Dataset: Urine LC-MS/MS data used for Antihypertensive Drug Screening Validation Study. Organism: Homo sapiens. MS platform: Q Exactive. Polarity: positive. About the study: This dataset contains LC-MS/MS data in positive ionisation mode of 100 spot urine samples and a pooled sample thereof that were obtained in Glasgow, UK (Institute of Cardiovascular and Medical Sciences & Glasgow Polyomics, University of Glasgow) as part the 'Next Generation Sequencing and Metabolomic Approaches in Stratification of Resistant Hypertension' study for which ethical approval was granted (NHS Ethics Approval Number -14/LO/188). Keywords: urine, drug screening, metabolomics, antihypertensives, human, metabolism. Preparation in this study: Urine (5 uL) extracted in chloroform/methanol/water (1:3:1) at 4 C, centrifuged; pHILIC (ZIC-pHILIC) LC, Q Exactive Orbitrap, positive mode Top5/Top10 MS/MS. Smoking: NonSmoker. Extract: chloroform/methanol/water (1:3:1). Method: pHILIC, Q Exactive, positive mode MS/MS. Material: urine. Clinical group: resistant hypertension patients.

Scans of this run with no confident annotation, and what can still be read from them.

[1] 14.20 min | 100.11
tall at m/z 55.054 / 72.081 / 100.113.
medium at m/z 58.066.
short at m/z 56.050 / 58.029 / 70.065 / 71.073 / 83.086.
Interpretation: Fragments with one fitting formula: 72.081 C4H10N+, 70.065 C4H8N+. No formula scored well. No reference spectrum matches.

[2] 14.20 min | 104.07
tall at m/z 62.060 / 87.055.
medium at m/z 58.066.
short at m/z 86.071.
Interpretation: Fragments with one fitting formula: 62.060 C2H8NO+, 58.066 C3H8N+. No formula scored well. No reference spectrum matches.

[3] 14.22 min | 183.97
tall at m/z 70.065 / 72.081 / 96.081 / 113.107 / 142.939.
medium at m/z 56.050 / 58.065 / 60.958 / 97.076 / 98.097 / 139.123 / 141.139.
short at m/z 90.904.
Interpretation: No formula scored well. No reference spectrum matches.

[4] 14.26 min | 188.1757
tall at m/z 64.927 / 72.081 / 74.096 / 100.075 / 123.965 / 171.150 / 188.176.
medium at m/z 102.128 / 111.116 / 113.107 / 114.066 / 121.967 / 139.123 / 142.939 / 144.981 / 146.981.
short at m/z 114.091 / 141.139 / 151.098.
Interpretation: Fragments with one fitting formula: 171.150 C9H19N2O+, 113.107 C6H13N2+, 111.116 C8H15+, 102.128 C6H16N+, 100.075 C5H10NO+, 74.096 C4H12N+, 72.081 C4H10N+. No formula scored well. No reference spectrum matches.

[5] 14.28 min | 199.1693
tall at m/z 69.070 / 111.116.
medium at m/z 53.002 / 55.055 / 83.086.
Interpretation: Fragments with one fitting formula: 111.116 C8H15+, 83.086 C6H11+, 69.070 C5H9+. No formula scored well. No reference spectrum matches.

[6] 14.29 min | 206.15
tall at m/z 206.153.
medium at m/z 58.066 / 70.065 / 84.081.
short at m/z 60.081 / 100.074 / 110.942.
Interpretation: Fragments with one fitting formula: 84.081 C5H10N+, 70.065 C4H8N+, 60.081 C3H10N+, 58.066 C3H8N+. Often a marker: 84.081 (lysine or pipecolate immonium), 70.065 (proline immonium); isomers are possible. No formula scored well. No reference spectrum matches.

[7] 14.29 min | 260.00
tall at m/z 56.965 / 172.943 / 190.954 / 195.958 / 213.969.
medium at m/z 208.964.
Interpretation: Likely inorganic or metal-containing ion.

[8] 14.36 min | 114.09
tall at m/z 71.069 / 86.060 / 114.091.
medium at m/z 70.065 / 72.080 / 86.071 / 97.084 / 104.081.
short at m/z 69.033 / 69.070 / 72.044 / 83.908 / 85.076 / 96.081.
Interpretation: Fragments with one fitting formula: 96.081 C6H10N+, 86.071 C3H8N3+, 86.060 C4H8NO+, 85.076 C4H9N2+, 72.080 C4H10N+, 72.044 C3H6NO+, 70.065 C4H8N+, 69.070 C5H9+, 69.033 C4H5O+. Often a marker: 70.065 (proline immonium); isomers are possible. No formula scored well. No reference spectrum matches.

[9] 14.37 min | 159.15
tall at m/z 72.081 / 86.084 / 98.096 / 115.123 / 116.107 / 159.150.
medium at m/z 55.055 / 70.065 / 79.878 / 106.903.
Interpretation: Fragments with one fitting formula: 116.107 C6H14NO+, 115.123 C6H15N2+, 98.096 C6H12N+, 72.081 C4H10N+, 70.065 C4H8N+, 55.055 C4H7+. No formula scored well. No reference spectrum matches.

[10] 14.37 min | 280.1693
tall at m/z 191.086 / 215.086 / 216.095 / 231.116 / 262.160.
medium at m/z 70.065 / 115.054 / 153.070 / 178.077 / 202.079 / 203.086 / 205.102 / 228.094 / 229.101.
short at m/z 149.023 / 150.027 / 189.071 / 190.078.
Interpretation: Fragments with one fitting formula: 115.054 C9H7+, 70.065 C4H8N+. No formula scored well. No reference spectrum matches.

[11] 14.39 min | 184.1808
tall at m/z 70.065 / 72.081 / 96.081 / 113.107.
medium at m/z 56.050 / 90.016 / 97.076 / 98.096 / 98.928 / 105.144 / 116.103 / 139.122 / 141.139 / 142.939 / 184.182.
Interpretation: Fragments with one fitting formula: 141.139 C8H17N2+, 98.096 C6H12N+, 97.076 C5H9N2+, 96.081 C6H10N+, 72.081 C4H10N+, 70.065 C4H8N+, 56.050 C3H6N+. Often a marker: 70.065 (proline immonium); isomers are possible. No formula scored well. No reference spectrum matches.

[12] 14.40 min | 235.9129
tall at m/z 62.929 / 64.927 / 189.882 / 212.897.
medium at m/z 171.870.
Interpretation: Likely inorganic or metal-containing ion.

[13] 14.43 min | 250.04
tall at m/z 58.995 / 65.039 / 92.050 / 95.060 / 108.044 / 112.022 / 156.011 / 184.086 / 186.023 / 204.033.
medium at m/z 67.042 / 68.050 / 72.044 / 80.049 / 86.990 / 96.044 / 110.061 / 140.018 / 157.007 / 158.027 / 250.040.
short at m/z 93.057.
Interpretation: Fragments with one fitting formula: 95.060 C5H7N2+, 92.050 C6H6N+, 72.044 C3H6NO+, 68.050 C4H6N+, 65.039 C5H5+. No formula scored well. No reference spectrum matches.

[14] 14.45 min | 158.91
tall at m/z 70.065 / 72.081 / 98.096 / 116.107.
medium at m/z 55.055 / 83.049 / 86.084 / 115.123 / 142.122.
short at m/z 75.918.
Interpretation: No formula scored well. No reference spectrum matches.

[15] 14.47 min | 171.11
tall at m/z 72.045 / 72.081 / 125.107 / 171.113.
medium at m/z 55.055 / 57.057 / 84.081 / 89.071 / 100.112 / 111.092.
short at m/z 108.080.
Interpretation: Fragments with one fitting formula: 100.112 C6H14N+, 89.071 C3H9N2O+, 72.081 C4H10N+. No formula scored well. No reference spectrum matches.

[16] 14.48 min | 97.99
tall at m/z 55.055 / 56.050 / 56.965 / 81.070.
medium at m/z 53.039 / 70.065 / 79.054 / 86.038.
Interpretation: No formula scored well. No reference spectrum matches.

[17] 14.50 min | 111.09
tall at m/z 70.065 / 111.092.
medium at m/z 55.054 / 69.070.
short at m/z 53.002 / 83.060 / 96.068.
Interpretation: Fragments with one fitting formula: 83.060 C4H7N2+, 70.065 C4H8N+, 69.070 C5H9+, 55.054 C4H7+. Often a marker: 70.065 (proline immonium); isomers are possible. No formula scored well. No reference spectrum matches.

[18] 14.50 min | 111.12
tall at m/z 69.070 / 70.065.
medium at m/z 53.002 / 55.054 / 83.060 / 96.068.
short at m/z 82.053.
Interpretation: No formula scored well. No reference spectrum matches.

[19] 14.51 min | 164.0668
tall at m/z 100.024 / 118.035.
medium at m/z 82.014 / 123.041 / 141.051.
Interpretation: Probably not a sample metabolite as such: magnesium adduct ion, MgC6H10N3O+.
